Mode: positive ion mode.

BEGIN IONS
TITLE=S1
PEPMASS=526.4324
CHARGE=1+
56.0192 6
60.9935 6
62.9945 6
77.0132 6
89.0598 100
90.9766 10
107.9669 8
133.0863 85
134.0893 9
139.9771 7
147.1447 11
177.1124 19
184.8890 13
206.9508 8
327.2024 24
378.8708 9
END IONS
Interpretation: Ion C27H60NO8+, likely [M+NH4]+ of C27H56O8; structure open. Likely class: Organooxygen compounds. This scan alone may not settle the call. RT = 405 s.
Candidates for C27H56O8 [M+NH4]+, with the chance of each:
CCCCCCCCCCCCCOCCOCCOCCOCCOCCOCCOCCO, p=0.27
CC(C)CCCCCCCCCCOCCOCCOCCOCCOCCOCCOCCO, p=0.06
CCCCCCCCCCCC(C)OCCOCCOCCOCCOCCOCCOCCO (in silico), p=0.04
something else, p=0.63

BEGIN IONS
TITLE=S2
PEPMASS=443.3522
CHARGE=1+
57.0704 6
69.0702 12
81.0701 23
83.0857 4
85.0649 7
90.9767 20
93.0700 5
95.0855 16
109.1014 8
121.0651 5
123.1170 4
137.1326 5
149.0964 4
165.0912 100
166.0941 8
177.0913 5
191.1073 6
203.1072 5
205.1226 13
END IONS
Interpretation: Ion C29H47O3+, likely [M+H]+ of C29H46O3; structure open. Likely class: Prenol lipids. RT = 331 s.
Candidates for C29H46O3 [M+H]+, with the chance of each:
CC(C)=CCCC(C)=CCCC(C)=CCCC(C)(O)CCc1c(C)c(O)c(C)c(C)c1O, p=0.17
CC(C)=CCCC(C)=CCCC(C)=CCCC(C)(O)CCc1c(C)c(C)c(O)c(O)c1C, p=0.05
something else, p=0.78

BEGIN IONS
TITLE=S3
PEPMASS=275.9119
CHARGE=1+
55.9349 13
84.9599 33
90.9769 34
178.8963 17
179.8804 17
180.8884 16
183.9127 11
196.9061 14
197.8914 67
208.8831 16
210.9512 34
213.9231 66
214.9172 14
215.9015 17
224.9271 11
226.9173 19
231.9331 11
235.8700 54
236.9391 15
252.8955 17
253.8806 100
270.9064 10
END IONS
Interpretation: Reads as inorganic or metal-containing ion. RT = 507 s

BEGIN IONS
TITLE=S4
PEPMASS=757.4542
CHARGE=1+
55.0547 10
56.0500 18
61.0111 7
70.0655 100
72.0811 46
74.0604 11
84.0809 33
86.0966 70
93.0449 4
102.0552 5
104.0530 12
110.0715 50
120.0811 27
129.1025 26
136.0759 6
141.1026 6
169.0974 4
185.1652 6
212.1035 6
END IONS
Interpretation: Fragments with one fitting formula: 110.0715 C5H8N3+, 86.0966 C5H12N+, 70.0655 C4H8N+. Often a marker: 110.0715 (histidine immonium), 86.0966 (leucine or isoleucine immonium), 70.0655 (proline immonium); isomers are possible. Formula candidates: C36H65N6O9S+ (98% of fragment height). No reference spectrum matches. RT = 257 s

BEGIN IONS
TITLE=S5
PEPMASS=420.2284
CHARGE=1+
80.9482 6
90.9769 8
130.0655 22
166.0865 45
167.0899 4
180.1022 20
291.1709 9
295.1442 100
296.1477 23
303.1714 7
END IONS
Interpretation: Best ion formula, uncertain: C25H30N3O3+. RT = 253 s

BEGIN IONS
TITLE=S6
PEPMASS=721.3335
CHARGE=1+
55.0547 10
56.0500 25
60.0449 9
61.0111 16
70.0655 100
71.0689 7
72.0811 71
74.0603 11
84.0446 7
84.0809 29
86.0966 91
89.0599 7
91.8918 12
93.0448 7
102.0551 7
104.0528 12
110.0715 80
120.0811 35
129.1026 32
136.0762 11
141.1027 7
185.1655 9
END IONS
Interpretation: Fragments with one fitting formula: 110.0715 C5H8N3+, 86.0966 C5H12N+, 70.0655 C4H8N+. Often a marker: 110.0715 (histidine immonium), 86.0966 (leucine or isoleucine immonium), 70.0655 (proline immonium); isomers are possible. Formula: undetermined. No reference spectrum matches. RT = 241 s

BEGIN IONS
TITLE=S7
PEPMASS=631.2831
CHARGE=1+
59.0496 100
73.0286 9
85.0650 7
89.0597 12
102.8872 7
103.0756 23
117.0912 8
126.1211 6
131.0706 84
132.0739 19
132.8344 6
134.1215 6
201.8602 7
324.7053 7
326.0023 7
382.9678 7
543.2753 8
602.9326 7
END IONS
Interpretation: Fragments with one fitting formula: 131.0706 C6H11O3+, 103.0756 C5H11O2+, 59.0496 C3H7O+. Formula candidates: C27H43N4O13+ (62% of fragment height). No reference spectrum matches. RT = 271 s

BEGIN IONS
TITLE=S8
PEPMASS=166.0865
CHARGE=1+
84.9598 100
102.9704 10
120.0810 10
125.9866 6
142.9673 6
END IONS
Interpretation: Mass differences fit CH2O2 to 120.0810. Composition C9H12NO2+; not identified further. Some main peaks are unassigned, so the spectrum may be mixed. RT = 589 s

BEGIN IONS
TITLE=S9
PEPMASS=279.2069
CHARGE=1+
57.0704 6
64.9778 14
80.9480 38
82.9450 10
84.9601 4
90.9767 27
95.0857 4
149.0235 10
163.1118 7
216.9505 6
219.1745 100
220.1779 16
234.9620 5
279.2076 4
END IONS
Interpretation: Composition C16H27N2O2+; not identified further. This scan alone may not settle the call. RT = 313 s

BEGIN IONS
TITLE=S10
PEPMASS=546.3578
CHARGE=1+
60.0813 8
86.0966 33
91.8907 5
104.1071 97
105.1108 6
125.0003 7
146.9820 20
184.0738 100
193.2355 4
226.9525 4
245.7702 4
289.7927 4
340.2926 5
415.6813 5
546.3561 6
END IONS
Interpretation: A weak lead: LPC 20:3, C28H52NO7P, [M+H]+. RT = 320 s

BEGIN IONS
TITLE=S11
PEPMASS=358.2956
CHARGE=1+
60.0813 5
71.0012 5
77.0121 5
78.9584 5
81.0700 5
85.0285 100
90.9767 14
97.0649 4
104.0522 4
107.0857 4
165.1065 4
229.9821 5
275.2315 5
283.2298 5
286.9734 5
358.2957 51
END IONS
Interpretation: Best ion formula, uncertain: C20H40NO4+. RT = 280 s

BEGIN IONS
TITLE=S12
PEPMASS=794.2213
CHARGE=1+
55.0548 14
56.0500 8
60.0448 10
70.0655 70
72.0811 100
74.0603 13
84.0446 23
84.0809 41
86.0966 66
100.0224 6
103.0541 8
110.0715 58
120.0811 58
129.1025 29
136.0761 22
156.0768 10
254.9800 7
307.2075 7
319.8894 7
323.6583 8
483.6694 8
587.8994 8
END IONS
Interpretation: Fragments with one fitting formula: 86.0966 C5H12N+, 72.0811 C4H10N+, 70.0655 C4H8N+. Often a marker: 86.0966 (leucine or isoleucine immonium), 70.0655 (proline immonium); isomers are possible. Formula: undetermined. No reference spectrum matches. RT = 254 s

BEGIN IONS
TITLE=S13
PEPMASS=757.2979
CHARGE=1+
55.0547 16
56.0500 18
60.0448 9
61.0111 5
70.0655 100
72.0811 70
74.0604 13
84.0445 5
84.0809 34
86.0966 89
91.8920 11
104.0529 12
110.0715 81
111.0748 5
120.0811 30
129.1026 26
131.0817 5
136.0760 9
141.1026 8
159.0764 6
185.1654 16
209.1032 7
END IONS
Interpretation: Fragments with one fitting formula: 110.0715 C5H8N3+, 86.0966 C5H12N+, 70.0655 C4H8N+. Often a marker: 110.0715 (histidine immonium), 86.0966 (leucine or isoleucine immonium), 70.0655 (proline immonium); isomers are possible. Formula candidates: C29H49N4O19+ (90% of fragment height). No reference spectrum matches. RT = 236 s

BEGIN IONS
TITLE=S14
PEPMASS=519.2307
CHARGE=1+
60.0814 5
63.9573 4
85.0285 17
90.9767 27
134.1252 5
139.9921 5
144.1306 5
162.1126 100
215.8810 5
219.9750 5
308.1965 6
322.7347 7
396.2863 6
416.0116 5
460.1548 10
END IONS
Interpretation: Fragments with one fitting formula: 162.1126 C7H16NO3+, 85.0285 C4H5O2+, 60.0814 C3H10N+. Often a marker: 85.0285 (the acylcarnitine marker); isomers are possible. Formula: undetermined. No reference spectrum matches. RT = 274 s

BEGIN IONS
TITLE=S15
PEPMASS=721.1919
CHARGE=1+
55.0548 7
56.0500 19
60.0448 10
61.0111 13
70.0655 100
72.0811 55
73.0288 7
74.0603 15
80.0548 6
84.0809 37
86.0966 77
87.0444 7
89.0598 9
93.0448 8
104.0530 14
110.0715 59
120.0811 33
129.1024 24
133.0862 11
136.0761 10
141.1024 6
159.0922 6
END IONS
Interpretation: Fragments with one fitting formula: 110.0715 C5H8N3+, 86.0966 C5H12N+, 70.0655 C4H8N+. Often a marker: 110.0715 (histidine immonium), 86.0966 (leucine or isoleucine immonium), 70.0655 (proline immonium); isomers are possible. Formula: undetermined. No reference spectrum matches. RT = 239 s

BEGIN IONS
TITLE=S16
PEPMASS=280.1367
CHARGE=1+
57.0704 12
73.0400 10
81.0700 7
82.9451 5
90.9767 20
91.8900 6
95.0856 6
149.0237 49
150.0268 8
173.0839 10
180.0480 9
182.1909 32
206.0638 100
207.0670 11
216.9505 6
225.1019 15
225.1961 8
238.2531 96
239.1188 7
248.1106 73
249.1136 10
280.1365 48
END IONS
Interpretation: Mass differences fit CH4O to 248.1106. Fragments with one fitting formula: 81.0700 C6H9+, 73.0400 C2H5N2O+, 57.0704 C4H9+. Formula: undetermined. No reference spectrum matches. RT = 350 s

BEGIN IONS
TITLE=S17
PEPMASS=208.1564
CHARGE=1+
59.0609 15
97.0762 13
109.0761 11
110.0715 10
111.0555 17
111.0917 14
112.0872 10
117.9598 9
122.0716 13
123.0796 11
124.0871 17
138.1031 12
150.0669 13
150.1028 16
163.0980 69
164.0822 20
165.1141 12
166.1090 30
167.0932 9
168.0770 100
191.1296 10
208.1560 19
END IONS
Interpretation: Mass differences fit C3H6 to 166.1090, C2H7N to 163.0980. Best ion formula, uncertain: C10H18N5+. This ion alone may not settle the call. RT = 439 s

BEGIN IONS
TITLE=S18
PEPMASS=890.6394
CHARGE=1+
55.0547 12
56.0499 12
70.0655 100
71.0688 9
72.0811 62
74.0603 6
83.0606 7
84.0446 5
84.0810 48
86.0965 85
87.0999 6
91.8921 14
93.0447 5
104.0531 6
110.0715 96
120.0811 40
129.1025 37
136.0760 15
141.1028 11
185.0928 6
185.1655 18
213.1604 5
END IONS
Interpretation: Fragments with one fitting formula: 110.0715 C5H8N3+, 86.0965 C5H12N+, 70.0655 C4H8N+. Often a marker: 110.0715 (histidine immonium), 86.0965 (leucine or isoleucine immonium), 70.0655 (proline immonium); isomers are possible. Formula: undetermined. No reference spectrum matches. RT = 242 s

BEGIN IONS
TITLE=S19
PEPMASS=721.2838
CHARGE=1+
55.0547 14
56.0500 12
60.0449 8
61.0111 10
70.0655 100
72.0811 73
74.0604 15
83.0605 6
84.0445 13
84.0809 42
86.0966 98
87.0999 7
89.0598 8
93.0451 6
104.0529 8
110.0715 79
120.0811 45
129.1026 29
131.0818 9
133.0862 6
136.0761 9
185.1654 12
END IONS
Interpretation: Fragments with one fitting formula: 110.0715 C5H8N3+, 86.0966 C5H12N+, 70.0655 C4H8N+. Often a marker: 110.0715 (histidine immonium), 86.0966 (leucine or isoleucine immonium), 70.0655 (proline immonium); isomers are possible. Formula candidates: C35H41N6O11+ (91% of fragment height). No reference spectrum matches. RT = 240 s

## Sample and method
Organism: Homo sapiens
Instrument: Q Exactive
Study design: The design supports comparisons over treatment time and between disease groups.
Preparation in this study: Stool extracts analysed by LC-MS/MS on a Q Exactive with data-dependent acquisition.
Time: week 0
Material: feces
Clinical group: ulcerative colitis
Study: Untargeted Metabolomics Samples UCSD
Accession: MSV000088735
